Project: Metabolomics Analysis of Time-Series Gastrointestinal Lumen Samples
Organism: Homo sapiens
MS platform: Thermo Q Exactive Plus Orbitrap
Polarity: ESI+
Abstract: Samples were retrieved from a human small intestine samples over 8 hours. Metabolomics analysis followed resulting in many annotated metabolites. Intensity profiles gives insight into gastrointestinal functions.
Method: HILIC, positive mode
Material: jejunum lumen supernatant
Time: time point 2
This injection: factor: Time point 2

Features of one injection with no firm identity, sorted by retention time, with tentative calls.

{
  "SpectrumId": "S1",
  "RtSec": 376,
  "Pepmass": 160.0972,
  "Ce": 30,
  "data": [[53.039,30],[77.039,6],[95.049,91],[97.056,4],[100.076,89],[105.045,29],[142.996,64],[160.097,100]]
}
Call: Ion C7H14NO3+, likely [M+H]+ of C7H13NO3; structure open.
Assigned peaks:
- m/z 53.039 C4H5+
- m/z 77.039 C6H5+ (CH9NO3 lost)
- m/z 95.049 C6H7O+ (CH7NO2 lost)
- m/z 100.076 C5H10NO+ (C2H4O2 lost)
- m/z 160.097 C7H14NO3+ (precursor)

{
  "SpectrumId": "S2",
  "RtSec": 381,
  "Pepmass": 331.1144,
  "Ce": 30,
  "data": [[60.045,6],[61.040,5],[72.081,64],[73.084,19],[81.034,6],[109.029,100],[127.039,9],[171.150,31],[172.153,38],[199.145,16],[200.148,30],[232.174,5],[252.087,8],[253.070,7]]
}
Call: Fragments with one fitting formula: 127.039 C6H7O3+, 109.029 C6H5O2+, 81.034 C5H5O+, 72.081 C4H10N+, 60.045 C2H6NO+. Formula: undetermined. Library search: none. The spectrum may be mixed.

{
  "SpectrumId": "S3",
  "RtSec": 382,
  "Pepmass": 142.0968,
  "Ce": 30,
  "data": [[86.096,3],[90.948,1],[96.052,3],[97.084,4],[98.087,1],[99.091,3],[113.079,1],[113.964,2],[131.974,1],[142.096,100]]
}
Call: Neutral losses: HNCO to 99.091. Fragments with one fitting formula: 86.096 C5H12N+. Commonly read as 86.096 (leucine or isoleucine immonium), though other structures fit. Formula: undetermined. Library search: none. The spectrum may be mixed.

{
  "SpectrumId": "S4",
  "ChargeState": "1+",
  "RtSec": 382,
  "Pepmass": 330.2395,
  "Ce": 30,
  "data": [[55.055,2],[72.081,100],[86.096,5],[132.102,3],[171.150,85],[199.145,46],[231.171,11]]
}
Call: Ion C16H32N3O4+, likely [M+H]+ of C16H31N3O4; structure open.
Structure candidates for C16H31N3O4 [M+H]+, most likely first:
- Val-Val-Leu, CC(C)CC(NC(=O)C(NC(=O)C(N)C(C)C)C(C)C)C(=O)O (0.29)
- Val-Val-Ile, CCC(C)C(NC(=O)C(NC(=O)C(N)C(C)C)C(C)C)C(=O)O (0.18)
- none of these (0.53)
Assigned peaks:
- m/z 72.081 C4H10N+
- m/z 86.096 C5H12N+
- m/z 171.150 C9H19N2O+
- m/z 199.145 C10H19N2O2+
- m/z 231.171 C11H23N2O3+ (C5H9NO lost)

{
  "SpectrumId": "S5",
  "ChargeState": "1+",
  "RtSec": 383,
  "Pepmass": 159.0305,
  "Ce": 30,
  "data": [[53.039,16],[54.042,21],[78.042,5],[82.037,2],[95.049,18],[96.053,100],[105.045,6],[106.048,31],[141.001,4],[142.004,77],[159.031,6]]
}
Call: Neutral losses: NH3 to 142.004. Fragments with one fitting formula: 95.049 C6H7O+, 53.039 C4H5+. Formula: undetermined. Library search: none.

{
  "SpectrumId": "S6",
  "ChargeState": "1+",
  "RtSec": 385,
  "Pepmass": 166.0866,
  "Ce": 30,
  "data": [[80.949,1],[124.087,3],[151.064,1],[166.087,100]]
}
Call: Tentative composition C9H12NO2+.

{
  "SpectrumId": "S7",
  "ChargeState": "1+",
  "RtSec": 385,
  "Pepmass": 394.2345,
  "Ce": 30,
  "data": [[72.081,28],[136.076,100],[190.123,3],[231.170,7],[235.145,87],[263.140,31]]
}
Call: Tentatively Tyr-Val-Ile, CCC(C)C(NC(=O)C(NC(=O)C(N)Cc1ccc(O)cc1)C(C)C)C(=O)O or a related isomer (C20H31N3O5, [M+H]+).
Structure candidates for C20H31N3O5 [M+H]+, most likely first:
- Tyr-Val-Leu, CC(C)CC(NC(=O)C(NC(=O)C(N)Cc1ccc(O)cc1)C(C)C)C(=O)O (0.11)
- Tyr-Val-Ile, CCC(C)C(NC(=O)C(NC(=O)C(N)Cc1ccc(O)cc1)C(C)C)C(=O)O (0.07)
- none of these (0.82)
Assigned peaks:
- m/z 72.081 C4H10N+
- m/z 136.076 C8H10NO+
- m/z 231.170 C11H23N2O3+
- m/z 235.145 C13H19N2O2+
- m/z 263.140 C14H19N2O3+

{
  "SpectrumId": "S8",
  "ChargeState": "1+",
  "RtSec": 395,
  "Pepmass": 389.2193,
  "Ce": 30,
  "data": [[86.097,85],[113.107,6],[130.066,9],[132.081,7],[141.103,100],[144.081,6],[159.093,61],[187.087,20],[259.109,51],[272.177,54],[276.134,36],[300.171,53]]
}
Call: Tentatively CCC(C)C(NC(=O)C(N)Cc1c[nH]c2ccccc12)C(=O)NC(C)C(=O)O or a related isomer (C20H28N4O4, [M+H]+).
Assigned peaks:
- m/z 86.097 C5H12N+
- m/z 113.107 C6H13N2+
- m/z 130.066 C9H8N+
- m/z 132.081 C9H10N+
- m/z 141.103 C7H13N2O+
- m/z 144.081 C10H10N+
- m/z 159.093 C10H11N2+
- m/z 187.087 C11H11N2O+
- m/z 259.109 C14H15N2O3+
- m/z 272.177 C16H22N3O+
- m/z 276.134 C14H18N3O3+
- m/z 300.171 C17H22N3O2+ (C3H7NO2 lost)

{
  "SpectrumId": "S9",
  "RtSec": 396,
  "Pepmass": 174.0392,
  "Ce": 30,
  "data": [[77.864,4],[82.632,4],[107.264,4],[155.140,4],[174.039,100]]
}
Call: Composition C5H5N5NaO+; not identified further. Another ion of the same compound would help confirm this.

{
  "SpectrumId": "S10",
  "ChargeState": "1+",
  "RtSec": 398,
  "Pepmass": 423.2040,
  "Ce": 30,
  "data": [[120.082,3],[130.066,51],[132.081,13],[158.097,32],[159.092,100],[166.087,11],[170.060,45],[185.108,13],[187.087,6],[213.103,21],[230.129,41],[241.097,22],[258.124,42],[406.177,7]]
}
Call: Tentatively CC(NC(=O)C(N)Cc1c[nH]c2ccccc12)C(=O)NC(Cc1ccccc1)C(=O)O or a related isomer (C23H26N4O4, [M+H]+). Likely class: Polypeptides.
Structure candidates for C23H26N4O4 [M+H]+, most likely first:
- CC(NC(=O)C(N)Cc1c[nH]c2ccccc12)C(=O)NC(Cc1ccccc1)C(=O)O (0.67)
- none of these (0.33)
Assigned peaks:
- m/z 130.066 C9H8N+
- m/z 132.081 C9H10N+
- m/z 158.097 C11H12N+
- m/z 159.092 C10H11N2+
- m/z 166.087 C9H12NO2+
- m/z 170.060 C11H8NO+
- m/z 185.108 C12H13N2+
- m/z 187.087 C11H11N2O+
- m/z 213.103 C13H13N2O+
- m/z 230.129 C13H16N3O+
- m/z 258.124 C14H16N3O2+
- m/z 406.177 C23H24N3O4+ (NH3 lost)

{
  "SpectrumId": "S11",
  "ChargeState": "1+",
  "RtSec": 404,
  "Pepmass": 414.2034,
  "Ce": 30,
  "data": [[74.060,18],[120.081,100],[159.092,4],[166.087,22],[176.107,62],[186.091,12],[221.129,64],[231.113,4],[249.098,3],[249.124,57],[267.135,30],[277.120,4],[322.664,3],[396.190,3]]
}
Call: [M+H]+ of C22H27N3O5; probably Phe-Thr-Phe, CC(O)C(NC(=O)C(N)Cc1ccccc1)C(=O)NC(Cc1ccccc1)C(=O)O or a near isomer. Likely class: Polypeptides.
Structure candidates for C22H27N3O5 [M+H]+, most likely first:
- Phe-Thr-Phe, CC(O)C(NC(=O)C(N)Cc1ccccc1)C(=O)NC(Cc1ccccc1)C(=O)O (0.74)
- none of these (0.26)
Assigned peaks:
- m/z 74.060 C3H8NO+
- m/z 120.081 C8H10N+
- m/z 159.092 C10H11N2+
- m/z 166.087 C9H12NO2+
- m/z 176.107 C11H14NO+
- m/z 186.091 C12H12NO+
- m/z 221.129 C12H17N2O2+
- m/z 249.124 C13H17N2O3+
- m/z 267.135 C13H19N2O4+

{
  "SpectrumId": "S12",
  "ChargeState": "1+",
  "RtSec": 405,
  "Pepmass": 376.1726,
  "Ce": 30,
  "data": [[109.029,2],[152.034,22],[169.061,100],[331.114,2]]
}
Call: Tentative composition C15H26N3O8+.
Assigned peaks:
- m/z 152.034 C7H6NO3+
- m/z 169.061 C7H9N2O3+

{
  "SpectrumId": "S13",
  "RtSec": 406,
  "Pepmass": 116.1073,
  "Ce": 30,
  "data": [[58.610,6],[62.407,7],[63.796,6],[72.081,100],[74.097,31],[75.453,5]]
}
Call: Composition C6H14NO+; not identified further.
Assigned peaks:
- m/z 72.081 C4H10N+ (C2H4O lost)
- m/z 74.097 C4H12N+ (C2H2O lost)

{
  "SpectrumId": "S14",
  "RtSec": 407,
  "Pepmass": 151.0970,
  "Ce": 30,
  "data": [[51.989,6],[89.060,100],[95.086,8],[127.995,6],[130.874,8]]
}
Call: Ion C6H15O4+, likely [M+H]+ of C6H14O4; structure open.
Structure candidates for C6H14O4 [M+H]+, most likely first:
- Triethylene glycol, OCCOCCOCCO (0.41)
- none of these (0.59)
Assigned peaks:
- m/z 89.060 C4H9O2+ (C2H6O2 lost)

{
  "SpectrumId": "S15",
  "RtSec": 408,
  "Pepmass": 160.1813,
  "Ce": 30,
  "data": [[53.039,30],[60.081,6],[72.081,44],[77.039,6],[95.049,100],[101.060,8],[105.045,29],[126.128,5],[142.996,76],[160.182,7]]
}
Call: Composition C8H22N3+; not identified further. Another ion of the same compound would help confirm this. Much of the strong signal is not assigned to this ion. The spectrum may be mixed.

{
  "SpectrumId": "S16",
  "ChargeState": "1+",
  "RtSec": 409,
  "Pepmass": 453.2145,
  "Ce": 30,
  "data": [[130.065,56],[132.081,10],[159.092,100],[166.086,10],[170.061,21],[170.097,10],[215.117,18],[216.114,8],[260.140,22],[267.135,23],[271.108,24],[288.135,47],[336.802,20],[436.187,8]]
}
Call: [M+H]+ of C24H28N4O5; probably CC(O)C(NC(=O)C(N)Cc1c[nH]c2ccccc12)C(=O)NC(Cc1ccccc1)C(=O)O or a near isomer. Likely class: Polypeptides.
Structure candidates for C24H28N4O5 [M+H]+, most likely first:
- CC(O)C(NC(=O)C(N)Cc1c[nH]c2ccccc12)C(=O)NC(Cc1ccccc1)C(=O)O (0.74)
- none of these (0.26)
Assigned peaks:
- m/z 130.065 C9H8N+
- m/z 132.081 C9H10N+
- m/z 159.092 C10H11N2+
- m/z 166.086 C9H12NO2+
- m/z 170.061 C11H8NO+
- m/z 170.097 C12H12N+
- m/z 216.114 C12H14N3O+
- m/z 260.140 C14H18N3O2+
- m/z 267.135 C13H19N2O4+
- m/z 271.108 C15H15N2O3+
- m/z 288.135 C15H18N3O3+
- m/z 436.187 C24H26N3O5+ (NH3 lost)

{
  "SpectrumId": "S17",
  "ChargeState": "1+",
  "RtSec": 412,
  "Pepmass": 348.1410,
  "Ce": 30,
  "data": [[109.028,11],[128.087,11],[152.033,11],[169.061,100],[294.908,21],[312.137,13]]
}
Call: Tentative composition C13H22N3O8+.
Assigned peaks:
- m/z 109.028 C6H5O2+
- m/z 169.061 C7H9N2O3+

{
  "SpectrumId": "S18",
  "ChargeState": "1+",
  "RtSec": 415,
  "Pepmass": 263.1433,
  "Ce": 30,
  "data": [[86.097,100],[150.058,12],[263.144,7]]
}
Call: Ion C11H23N2O3S+, likely [M+H]+ of C11H22N2O3S; structure open. Likely class: Carboxylic acids and derivatives.
Structure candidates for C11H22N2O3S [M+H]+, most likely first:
- Leu-met, CSCCC(NC(=O)C(N)CC(C)C)C(=O)O (0.17)
- H-Ile-Met-OH, CCC(C)C(N)C(=O)NC(CCSC)C(=O)O (0.07)
- none of these (0.76)
Assigned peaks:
- m/z 86.097 C5H12N+
- m/z 150.058 C5H12NO2S+
- m/z 263.144 C11H23N2O3S+ (precursor)

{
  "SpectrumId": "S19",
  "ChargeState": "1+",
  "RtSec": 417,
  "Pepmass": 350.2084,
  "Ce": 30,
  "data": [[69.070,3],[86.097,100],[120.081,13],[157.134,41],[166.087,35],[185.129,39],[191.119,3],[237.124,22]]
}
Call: [M+H]+ of C18H27N3O4; probably Ile-Ala-Phe, CCC(C)C(N)C(=O)NC(C)C(=O)NC(Cc1ccccc1)C(=O)O or a near isomer. Likely class: Polypeptides.
Structure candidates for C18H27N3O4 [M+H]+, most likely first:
- Ile-Ala-Phe, CCC(C)C(N)C(=O)NC(C)C(=O)NC(Cc1ccccc1)C(=O)O (0.73)
- Leu-Ala-Phe, CC(C)CC(N)C(=O)NC(C)C(=O)NC(Cc1ccccc1)C(=O)O (0.06)
- none of these (0.21)
Assigned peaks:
- m/z 86.097 C5H12N+
- m/z 120.081 C8H10N+
- m/z 157.134 C8H17N2O+
- m/z 166.087 C9H12NO2+
- m/z 185.129 C9H17N2O2+
- m/z 237.124 C12H17N2O3+

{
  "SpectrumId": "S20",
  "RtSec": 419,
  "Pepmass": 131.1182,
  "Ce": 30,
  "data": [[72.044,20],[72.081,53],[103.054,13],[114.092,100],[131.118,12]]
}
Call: Tentatively N-acetylputrescine, CC(=O)NCCCCN (C6H14N2O, [M+H]+).
Structure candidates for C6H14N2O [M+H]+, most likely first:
- N-acetylputrescine, CC(=O)NCCCCN (0.55)
- none of these (0.45)
Assigned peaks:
- m/z 72.044 C3H6NO+ (C3H9N lost)
- m/z 72.081 C4H10N+ (C2H5NO lost)
- m/z 114.092 C6H12NO+ (NH3 lost)
- m/z 131.118 C6H15N2O+ (precursor)

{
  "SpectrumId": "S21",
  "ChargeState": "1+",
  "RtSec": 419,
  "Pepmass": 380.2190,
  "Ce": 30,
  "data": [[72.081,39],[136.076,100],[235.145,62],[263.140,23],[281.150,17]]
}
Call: Tentatively Val-tyr-val, CC(C)C(N)C(=O)NC(Cc1ccc(O)cc1)C(=O)NC(C(=O)O)C(C)C or a related isomer (C19H29N3O5, [M+H]+).
Structure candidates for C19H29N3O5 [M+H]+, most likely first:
- Val-tyr-val, CC(C)C(N)C(=O)NC(Cc1ccc(O)cc1)C(=O)NC(C(=O)O)C(C)C (0.60)
- Tyr-Val-Val, CC(C)C(NC(=O)C(NC(=O)C(N)Cc1ccc(O)cc1)C(C)C)C(=O)O (0.03)
- none of these (0.37)
Assigned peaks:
- m/z 72.081 C4H10N+
- m/z 136.076 C8H10NO+
- m/z 235.145 C13H19N2O2+
- m/z 263.140 C14H19N2O3+
- m/z 281.150 C14H21N2O4+ (C5H9NO lost)

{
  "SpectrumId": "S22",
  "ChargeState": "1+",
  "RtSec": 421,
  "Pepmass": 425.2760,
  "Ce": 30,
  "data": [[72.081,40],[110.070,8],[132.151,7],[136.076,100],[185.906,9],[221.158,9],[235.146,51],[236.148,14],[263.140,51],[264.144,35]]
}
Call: Ion C21H37N4O5+, likely [M+H]+ of C21H36N4O5; structure open. A better scan would help confirm this.
Assigned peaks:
- m/z 72.081 C4H10N+
- m/z 132.151 C6H18N3+
- m/z 136.076 C8H10NO+
- m/z 235.146 C13H19N2O2+
- m/z 263.140 C14H19N2O3+

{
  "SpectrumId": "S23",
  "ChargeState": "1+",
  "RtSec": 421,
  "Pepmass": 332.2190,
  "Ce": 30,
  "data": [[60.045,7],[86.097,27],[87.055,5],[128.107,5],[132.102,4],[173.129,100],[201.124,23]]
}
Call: Tentatively Ser-Ile-Leu, CCC(C)C(NC(=O)C(N)CO)C(=O)NC(CC(C)C)C(=O)O or a related isomer (C15H29N3O5, [M+H]+). Likely class: Carboxylic acids and derivatives.
Structure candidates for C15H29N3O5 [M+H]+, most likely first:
- Ser-Ile-Ile, CCC(C)C(NC(=O)C(NC(=O)C(N)CO)C(C)CC)C(=O)O (0.16)
- Ser-Ile-Leu, CCC(C)C(NC(=O)C(N)CO)C(=O)NC(CC(C)C)C(=O)O (0.10)
- Ser-Leu-Leu, CC(C)CC(NC(=O)C(CC(C)C)NC(=O)C(N)CO)C(=O)O (0.04)
- Ser-Leu-Ile, CCC(C)C(NC(=O)C(CC(C)C)NC(=O)C(N)CO)C(=O)O (0.04)
- none of these (0.66)
Assigned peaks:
- m/z 60.045 C2H6NO+
- m/z 86.097 C5H12N+
- m/z 87.055 C3H7N2O+
- m/z 128.107 C7H14NO+
- m/z 132.102 C6H14NO2+
- m/z 173.129 C8H17N2O2+
- m/z 201.124 C9H17N2O3+

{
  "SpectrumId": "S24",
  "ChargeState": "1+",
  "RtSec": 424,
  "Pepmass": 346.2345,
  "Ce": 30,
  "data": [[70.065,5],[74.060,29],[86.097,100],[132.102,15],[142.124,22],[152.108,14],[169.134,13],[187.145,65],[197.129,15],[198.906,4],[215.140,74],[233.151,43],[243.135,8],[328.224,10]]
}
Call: Tentatively Thr-Leu-Ile, CCC(C)C(NC(=O)C(CC(C)C)NC(=O)C(N)C(C)O)C(=O)O or a related isomer (C16H31N3O5, [M+H]+). Likely class: Polypeptides.
Structure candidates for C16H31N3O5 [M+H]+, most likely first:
- Thr-Ile-Ile, CCC(C)C(NC(=O)C(NC(=O)C(N)C(C)O)C(C)CC)C(=O)O (0.13)
- Thr-Ile-Leu, CCC(C)C(NC(=O)C(N)C(C)O)C(=O)NC(CC(C)C)C(=O)O (0.07)
- Thr-Leu-Ile, CCC(C)C(NC(=O)C(CC(C)C)NC(=O)C(N)C(C)O)C(=O)O (0.05)
- none of these (0.75)
Assigned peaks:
- m/z 70.065 C4H8N+
- m/z 74.060 C3H8NO+
- m/z 86.097 C5H12N+
- m/z 132.102 C6H14NO2+
- m/z 142.124 C8H16NO+
- m/z 152.108 C9H14NO+
- m/z 169.134 C9H17N2O+
- m/z 187.145 C9H19N2O2+
- m/z 197.129 C10H17N2O2+
- m/z 215.140 C10H19N2O3+
- m/z 233.151 C10H21N2O4+
- m/z 243.135 C11H19N2O4+
- m/z 328.224 C16H30N3O4+ (H2O lost)

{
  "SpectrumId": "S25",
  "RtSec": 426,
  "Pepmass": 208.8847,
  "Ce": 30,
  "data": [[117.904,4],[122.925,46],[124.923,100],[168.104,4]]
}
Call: Likely inorganic or metal-containing ion.

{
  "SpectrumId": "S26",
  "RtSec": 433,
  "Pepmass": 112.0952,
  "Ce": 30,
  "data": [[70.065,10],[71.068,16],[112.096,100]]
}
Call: Composition C6H11N2+; not identified further. What was isolated is the M+1 isotope of that ion.

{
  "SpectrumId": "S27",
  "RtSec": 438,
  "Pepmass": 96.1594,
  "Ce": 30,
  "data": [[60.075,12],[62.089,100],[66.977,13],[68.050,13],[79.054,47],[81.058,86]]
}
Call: Formula: undetermined. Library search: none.

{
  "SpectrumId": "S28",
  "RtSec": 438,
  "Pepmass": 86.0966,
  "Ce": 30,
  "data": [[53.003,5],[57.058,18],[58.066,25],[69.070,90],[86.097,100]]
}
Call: Ion C5H12N+, likely [M+H]+ of C5H11N; structure open.
Assigned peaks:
- m/z 58.066 C3H8N+ (C2H4 lost)
- m/z 69.070 C5H9+ (NH3 lost)
- m/z 86.097 C5H12N+ (precursor)

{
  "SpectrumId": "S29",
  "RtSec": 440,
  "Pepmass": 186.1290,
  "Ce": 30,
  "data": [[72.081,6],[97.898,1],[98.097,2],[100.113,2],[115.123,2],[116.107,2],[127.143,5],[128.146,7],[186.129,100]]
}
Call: Formula: undetermined. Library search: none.
